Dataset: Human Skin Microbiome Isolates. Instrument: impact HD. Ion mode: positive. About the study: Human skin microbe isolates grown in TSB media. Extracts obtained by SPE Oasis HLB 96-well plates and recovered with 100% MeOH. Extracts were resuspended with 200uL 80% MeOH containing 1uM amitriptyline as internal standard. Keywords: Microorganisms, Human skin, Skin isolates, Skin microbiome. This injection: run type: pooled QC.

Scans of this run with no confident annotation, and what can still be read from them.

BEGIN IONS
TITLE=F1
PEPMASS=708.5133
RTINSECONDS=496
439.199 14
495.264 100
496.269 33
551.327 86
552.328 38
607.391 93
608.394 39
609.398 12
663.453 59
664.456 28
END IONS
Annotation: Formula candidates: C44H71NO4P+ 0.11. Neutral losses: C2H7N to 663.453.

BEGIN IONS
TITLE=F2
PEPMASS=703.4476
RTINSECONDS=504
226.934 9
439.200 16 C24H33NaO4P+
495.263 100 C28H41NaO4P+
496.268 10
551.326 94 C32H49NaO4P+ (loss of C10H16O)
552.326 10
607.391 75 C38H56O4P+ (loss of C4H9NaO)
663.452 51
664.458 5
701.414 7
END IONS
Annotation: Ion formula probably C42H65NaO5P+. Confidence 0.87.

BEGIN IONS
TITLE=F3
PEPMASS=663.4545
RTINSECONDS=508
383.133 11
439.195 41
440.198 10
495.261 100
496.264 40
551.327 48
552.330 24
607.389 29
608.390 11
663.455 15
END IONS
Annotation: The ion is C42H64O4P+. This scan alone may not settle the call.

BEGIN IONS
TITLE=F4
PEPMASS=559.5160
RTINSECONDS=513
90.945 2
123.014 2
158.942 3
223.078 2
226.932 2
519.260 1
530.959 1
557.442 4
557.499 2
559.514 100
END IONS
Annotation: Reads as inorganic or metal-containing ion. This scan alone may not settle the call. Confidence 0.78.

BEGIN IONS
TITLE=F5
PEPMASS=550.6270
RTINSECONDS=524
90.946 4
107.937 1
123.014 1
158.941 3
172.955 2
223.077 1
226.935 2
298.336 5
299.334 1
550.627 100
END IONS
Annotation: Reads as inorganic or metal-containing ion. This scan alone may not settle the call. Confidence 0.78.

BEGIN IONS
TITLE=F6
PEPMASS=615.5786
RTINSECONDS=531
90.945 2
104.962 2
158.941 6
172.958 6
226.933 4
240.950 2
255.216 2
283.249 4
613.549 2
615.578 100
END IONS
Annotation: Reads as inorganic or metal-containing ion. Confidence 0.80.

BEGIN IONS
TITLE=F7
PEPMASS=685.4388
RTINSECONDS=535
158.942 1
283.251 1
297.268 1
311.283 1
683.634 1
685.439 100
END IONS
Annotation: [M+Na]+ of C42H63O4P; a weak lead is Tris(2,4-di-tert-butylphenyl)phosphate, CC(C)(C)c1ccc(OP(=O)(Oc2ccc(C(C)(C)C)cc2C(C)(C)C)Oc2ccc(C(C)(C)C)cc2C(C)(C)C)c(C(C)(C)C)c1 or something close to it. This ion alone may not settle the call. Confidence 0.52.

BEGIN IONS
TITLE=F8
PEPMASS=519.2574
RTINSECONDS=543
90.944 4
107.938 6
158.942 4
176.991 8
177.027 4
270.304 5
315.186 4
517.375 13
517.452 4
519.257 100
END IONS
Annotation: Ion formula probably C26H40NaO9+. This scan alone may not settle the call.

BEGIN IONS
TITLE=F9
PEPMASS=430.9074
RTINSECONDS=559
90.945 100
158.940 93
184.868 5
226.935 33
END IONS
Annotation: Reads as inorganic or metal-containing ion. Confidence 0.80.

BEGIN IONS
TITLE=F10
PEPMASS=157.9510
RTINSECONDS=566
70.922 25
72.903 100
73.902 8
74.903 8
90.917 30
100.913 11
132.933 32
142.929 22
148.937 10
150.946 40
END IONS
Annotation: Reads as inorganic or metal-containing ion. Confidence 0.65.

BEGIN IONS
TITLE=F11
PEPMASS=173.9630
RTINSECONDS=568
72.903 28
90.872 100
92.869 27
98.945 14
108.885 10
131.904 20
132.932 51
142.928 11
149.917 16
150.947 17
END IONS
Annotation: Reads as inorganic or metal-containing ion. Confidence 0.80.

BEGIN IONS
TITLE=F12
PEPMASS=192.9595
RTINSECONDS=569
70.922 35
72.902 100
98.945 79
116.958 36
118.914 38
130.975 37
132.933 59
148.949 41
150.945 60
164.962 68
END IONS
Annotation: Reads as inorganic or metal-containing ion. Confidence 0.80.

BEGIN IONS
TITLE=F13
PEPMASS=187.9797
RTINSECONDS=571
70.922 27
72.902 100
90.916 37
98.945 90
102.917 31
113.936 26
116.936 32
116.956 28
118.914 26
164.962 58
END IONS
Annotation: Reads as inorganic or metal-containing ion. Confidence 0.80.

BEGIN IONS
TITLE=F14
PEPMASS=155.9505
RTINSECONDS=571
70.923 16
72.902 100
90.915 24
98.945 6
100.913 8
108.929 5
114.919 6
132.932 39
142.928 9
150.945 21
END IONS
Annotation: Reads as inorganic or metal-containing ion. Confidence 0.80.

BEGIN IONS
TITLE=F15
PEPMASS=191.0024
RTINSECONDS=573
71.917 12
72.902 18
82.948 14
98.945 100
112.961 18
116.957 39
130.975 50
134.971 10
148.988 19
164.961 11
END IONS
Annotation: Reads as inorganic or metal-containing ion. Confidence 0.80.

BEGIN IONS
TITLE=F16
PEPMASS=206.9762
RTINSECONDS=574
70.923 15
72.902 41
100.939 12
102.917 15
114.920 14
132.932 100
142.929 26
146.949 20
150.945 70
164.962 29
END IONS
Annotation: Reads as inorganic or metal-containing ion. Confidence 0.80.

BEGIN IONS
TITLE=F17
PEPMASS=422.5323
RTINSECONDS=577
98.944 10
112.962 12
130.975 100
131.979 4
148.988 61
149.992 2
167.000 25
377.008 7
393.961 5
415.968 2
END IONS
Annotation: Reads as inorganic or metal-containing ion. Confidence 0.80.

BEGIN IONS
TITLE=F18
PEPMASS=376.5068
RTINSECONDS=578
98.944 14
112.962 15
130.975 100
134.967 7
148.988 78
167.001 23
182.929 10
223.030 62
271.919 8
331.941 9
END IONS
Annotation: Reads as inorganic or metal-containing ion. This scan alone may not settle the call. Confidence 0.78.

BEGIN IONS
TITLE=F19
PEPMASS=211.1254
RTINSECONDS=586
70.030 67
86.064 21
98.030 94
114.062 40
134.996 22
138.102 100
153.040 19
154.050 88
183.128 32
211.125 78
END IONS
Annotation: Unknown.

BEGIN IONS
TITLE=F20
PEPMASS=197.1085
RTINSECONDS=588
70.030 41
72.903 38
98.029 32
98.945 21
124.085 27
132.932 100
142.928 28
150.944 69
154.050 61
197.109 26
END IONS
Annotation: No annotation.

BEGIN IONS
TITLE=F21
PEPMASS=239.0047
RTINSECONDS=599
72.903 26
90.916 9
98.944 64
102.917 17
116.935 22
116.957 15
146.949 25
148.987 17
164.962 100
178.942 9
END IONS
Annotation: Reads as inorganic or metal-containing ion. Confidence 0.80.
